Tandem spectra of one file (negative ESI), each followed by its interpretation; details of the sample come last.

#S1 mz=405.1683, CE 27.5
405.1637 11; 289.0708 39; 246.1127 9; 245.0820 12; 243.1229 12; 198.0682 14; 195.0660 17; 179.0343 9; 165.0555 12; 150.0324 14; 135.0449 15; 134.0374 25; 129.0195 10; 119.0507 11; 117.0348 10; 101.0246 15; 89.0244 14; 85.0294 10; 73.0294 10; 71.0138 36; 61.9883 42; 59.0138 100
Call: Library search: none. No formula scored well. By mass alone: 129.0195 C5H5O4-, 101.0246 C4H5O3-, 89.0244 C3H5O3-, 85.0294 C4H5O2-, 73.0294 C3H5O2-, 71.0138 C3H3O2-, 59.0138 C2H3O2-.

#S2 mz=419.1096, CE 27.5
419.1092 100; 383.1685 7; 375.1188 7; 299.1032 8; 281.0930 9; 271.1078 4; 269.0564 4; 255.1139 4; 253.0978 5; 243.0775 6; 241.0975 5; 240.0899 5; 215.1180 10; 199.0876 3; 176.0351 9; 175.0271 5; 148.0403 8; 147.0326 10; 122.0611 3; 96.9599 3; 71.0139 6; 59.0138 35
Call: Likely formula C19H20N2O9 ([M-H]-, ion C19H19N2O9-). (p = 0.76).
Peak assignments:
59.0138 C2H3O2-
71.0139 C3H3O2-
122.0611 C7H8NO-
147.0326 C8H5NO2-•
148.0403 C8H6NO2-
175.0271 C9H5NO3-•
176.0351 C9H6NO3-
199.0876 C12H11N2O-
243.0775 C13H11N2O3-
255.1139 C15H15N2O2-
419.1092 C19H19N2O9- (precursor)

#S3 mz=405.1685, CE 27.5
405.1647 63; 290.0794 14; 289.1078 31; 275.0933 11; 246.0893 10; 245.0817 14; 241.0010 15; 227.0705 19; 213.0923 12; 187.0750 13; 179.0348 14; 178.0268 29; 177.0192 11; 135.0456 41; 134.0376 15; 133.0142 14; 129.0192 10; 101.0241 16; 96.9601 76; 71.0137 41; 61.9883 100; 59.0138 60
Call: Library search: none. No formula scored well. By mass alone: 71.0137 C3H3O2-, 59.0138 C2H3O2-.

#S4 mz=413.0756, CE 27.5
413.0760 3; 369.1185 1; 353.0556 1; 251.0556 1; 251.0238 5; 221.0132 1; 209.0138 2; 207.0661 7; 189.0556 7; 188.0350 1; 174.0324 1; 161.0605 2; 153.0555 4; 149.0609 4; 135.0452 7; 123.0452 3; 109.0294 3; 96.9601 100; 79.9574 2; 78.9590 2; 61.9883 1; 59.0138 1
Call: Likely formula C14H22O12S ([M-H]-, ion C14H21O12S-). (p = 0.75).
Peak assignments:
96.9601 HO4S-
135.0452 C8H7O2-
149.0609 C9H9O2-
189.0556 C11H9O3-
207.0661 C11H11O4-
251.0238 C8H11O7S-
413.0760 C14H21O12S- (precursor)
Chance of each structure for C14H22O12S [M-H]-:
O=S(=O)(O)OC1CC(O)C2C=COC(OC3OC(CO)C(O)C(O)C3O)C12 (in silico): 0.09
O=S(=O)(O)OC1CC(O)C2C(OC3OC(CO)C(O)C(O)C3O)OC=CC12 (in silico): 0.03
none of these: 0.88

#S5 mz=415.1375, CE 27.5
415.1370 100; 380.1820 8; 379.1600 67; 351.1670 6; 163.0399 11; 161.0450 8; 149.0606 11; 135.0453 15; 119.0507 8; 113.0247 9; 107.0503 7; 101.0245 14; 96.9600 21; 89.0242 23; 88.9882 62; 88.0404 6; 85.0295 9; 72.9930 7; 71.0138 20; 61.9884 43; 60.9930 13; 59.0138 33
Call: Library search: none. No formula scored well. By mass alone: 113.0247 C5H5O3-, 107.0503 C7H7O-, 101.0245 C4H5O3-, 89.0242 C3H5O3-, 88.0404 C3H6NO2-, 85.0295 C4H5O2-, 72.9930 C2HO3-, 71.0138 C3H3O2-, 59.0138 C2H3O2-. Possible markers: 89.0242 (lactate).

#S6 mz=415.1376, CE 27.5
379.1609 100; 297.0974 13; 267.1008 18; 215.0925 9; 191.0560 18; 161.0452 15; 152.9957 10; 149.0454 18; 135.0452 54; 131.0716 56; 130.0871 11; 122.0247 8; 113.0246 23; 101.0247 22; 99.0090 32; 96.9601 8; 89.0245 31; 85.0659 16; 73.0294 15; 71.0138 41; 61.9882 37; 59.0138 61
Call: Tentative composition C16H28ClO10-. (p = 0.57).
Peak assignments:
59.0138 C2H3O2-
71.0138 C3H3O2-
73.0294 C3H5O2-
85.0659 C5H9O-
89.0245 C3H5O3-
99.0090 C4H3O3-
101.0247 C4H5O3-
113.0246 C5H5O3-
131.0716 C6H11O3-
135.0452 C8H7O2-
149.0454 C5H9O5-
152.9957 C4H6ClO4-
161.0452 C6H9O5-
191.0560 C7H11O6-
215.0925 C10H15O5-
267.1008 C11H20ClO5-
379.1609 C16H27O10- (loss of HCl)

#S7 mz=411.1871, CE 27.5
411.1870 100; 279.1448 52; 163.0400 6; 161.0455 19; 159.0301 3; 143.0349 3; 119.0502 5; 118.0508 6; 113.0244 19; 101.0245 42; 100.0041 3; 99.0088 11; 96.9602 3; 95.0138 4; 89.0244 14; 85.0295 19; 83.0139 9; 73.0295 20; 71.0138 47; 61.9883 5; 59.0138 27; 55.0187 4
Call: The ion is C17H31O11-. Likely class: Fatty Acyls. (p = 1.00).
Peak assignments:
55.0187 C3H3O-
59.0138 C2H3O2-
71.0138 C3H3O2-
73.0295 C3H5O2-
83.0139 C4H3O2-
85.0295 C4H5O2-
89.0244 C3H5O3-
95.0138 C5H3O2-
99.0088 C4H3O3-
101.0245 C4H5O3-
113.0244 C5H5O3-
119.0502 C8H7O-
143.0349 C6H7O4-
159.0301 C6H7O5-
161.0455 C6H9O5-
163.0400 C9H7O3-
411.1870 C17H31O11- (precursor)

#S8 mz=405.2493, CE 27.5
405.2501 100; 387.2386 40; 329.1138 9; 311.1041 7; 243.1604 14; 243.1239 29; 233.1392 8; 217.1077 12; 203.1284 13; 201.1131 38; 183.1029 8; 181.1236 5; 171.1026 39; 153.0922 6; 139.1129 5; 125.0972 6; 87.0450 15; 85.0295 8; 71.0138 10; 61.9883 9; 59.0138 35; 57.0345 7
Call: The ion is C20H37O8-. (p = 1.00).
Peak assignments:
57.0345 C3H5O-
59.0138 C2H3O2-
71.0138 C3H3O2-
85.0295 C4H5O2-
87.0450 C4H7O2-
125.0972 C8H13O-
139.1129 C9H15O-
153.0922 C9H13O2-
171.1026 C9H15O3-
181.1236 C11H17O2-
183.1029 C10H15O3-
201.1131 C10H17O4-
233.1392 C11H21O5-
243.1239 C12H19O5-
243.1604 C13H23O4-
405.2501 C20H37O8- (precursor)

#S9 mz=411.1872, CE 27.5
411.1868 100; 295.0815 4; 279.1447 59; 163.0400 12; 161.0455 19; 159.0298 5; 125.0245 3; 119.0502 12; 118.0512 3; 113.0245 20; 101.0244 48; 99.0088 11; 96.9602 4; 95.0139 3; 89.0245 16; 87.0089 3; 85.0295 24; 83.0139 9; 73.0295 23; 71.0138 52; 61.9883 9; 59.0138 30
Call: The ion is C17H31O11-. (p = 1.00).
Peak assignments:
59.0138 C2H3O2-
71.0138 C3H3O2-
73.0295 C3H5O2-
83.0139 C4H3O2-
85.0295 C4H5O2-
87.0089 C3H3O3-
89.0245 C3H5O3-
95.0139 C5H3O2-
99.0088 C4H3O3-
101.0244 C4H5O3-
113.0245 C5H5O3-
119.0502 C8H7O-
125.0245 C6H5O3-
159.0298 C6H7O5-
161.0455 C6H9O5-
163.0400 C9H7O3-
411.1868 C17H31O11- (precursor)

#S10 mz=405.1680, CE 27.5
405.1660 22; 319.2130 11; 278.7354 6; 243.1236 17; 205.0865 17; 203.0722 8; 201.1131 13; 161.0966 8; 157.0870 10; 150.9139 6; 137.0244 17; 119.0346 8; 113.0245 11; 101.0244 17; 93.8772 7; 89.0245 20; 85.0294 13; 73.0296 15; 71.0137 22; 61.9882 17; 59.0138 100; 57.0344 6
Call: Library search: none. No formula scored well. By mass alone: 137.0244 C7H5O3-, 113.0245 C5H5O3-, 101.0244 C4H5O3-, 89.0245 C3H5O3-, 85.0294 C4H5O2-, 73.0296 C3H5O2-, 71.0137 C3H3O2-, 59.0138 C2H3O2-, 57.0344 C3H5O-. Possible markers: 137.0244 (hydroxybenzoate), 89.0245 (lactate).

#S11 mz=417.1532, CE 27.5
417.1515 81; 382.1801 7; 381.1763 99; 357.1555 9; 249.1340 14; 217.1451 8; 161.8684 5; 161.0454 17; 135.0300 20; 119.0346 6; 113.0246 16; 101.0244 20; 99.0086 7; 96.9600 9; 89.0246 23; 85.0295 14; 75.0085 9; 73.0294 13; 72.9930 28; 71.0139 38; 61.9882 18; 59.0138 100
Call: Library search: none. No formula scored well. By mass alone: 113.0246 C5H5O3-, 101.0244 C4H5O3-, 99.0086 C4H3O3-, 89.0246 C3H5O3-, 85.0295 C4H5O2-, 75.0085 C2H3O3-, 73.0294 C3H5O2-, 72.9930 C2HO3-, 71.0139 C3H3O2-, 59.0138 C2H3O2-. Possible markers: 113.0246 (hexuronic acid or hexose fragment), 89.0246 (lactate).

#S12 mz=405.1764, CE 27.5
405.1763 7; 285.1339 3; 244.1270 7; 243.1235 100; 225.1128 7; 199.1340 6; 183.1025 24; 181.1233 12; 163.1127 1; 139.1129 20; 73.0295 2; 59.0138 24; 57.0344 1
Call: Likely formula C18H30O10 ([M-H]-, ion C18H29O10-).

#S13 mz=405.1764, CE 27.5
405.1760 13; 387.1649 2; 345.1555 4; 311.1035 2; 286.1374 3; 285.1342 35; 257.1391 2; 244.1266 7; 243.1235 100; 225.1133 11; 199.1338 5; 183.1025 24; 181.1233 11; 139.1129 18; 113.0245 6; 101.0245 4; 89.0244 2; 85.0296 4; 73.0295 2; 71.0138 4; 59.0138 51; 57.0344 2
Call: Likely formula C18H30O10 ([M-H]-, ion C18H29O10-).

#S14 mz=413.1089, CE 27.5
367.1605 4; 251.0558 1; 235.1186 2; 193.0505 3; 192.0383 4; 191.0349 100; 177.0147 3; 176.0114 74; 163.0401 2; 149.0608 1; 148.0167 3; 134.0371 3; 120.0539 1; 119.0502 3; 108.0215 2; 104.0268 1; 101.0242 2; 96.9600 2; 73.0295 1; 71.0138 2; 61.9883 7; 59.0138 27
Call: [M+CH3COO]- of C16H18O9; probably Scopolin, COc1cc2ccc(=O)oc2cc1OC1OC(CO)C(O)C(O)C1O or a near isomer. (p = 0.87).
Peak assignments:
59.0138 C2H3O2-
191.0349 C10H7O4-
Chance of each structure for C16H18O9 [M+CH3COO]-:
Scopolin, COc1cc2ccc(=O)oc2cc1OC1OC(CO)C(O)C(O)C1O: 0.36
Magnolioside, COc1cc2oc(=O)ccc2cc1OC1OC(CO)C(O)C(O)C1O: 0.07
none of these: 0.57

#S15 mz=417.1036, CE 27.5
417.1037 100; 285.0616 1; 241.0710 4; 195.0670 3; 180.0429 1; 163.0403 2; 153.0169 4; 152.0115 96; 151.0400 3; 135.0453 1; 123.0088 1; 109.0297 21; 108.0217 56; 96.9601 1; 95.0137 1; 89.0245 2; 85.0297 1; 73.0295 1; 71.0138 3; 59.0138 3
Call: Tentatively O=C(O)c1cc(OC2OCC(O)C(O)C2OC2OCC(O)(CO)C2O)ccc1O or a related isomer (C17H22O12, [M-H]-). Likely class: Organooxygen compounds. (p = 0.52).
Peak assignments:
108.0217 C6H4O2-•
109.0297 C6H5O2-
152.0115 C7H4O4-•
417.1037 C17H21O12- (precursor)
Chance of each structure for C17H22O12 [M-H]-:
O=C(O)c1cc(OC2OCC(O)C(O)C2OC2OCC(O)(CO)C2O)ccc1O: 0.30
none of these: 0.70

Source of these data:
Species named by the depositors: Boehmeria nivea
Acquired on: Q Exactive
Title: Reference metabolome of Boehmeria nivea, several tissues, redundant spectra removed
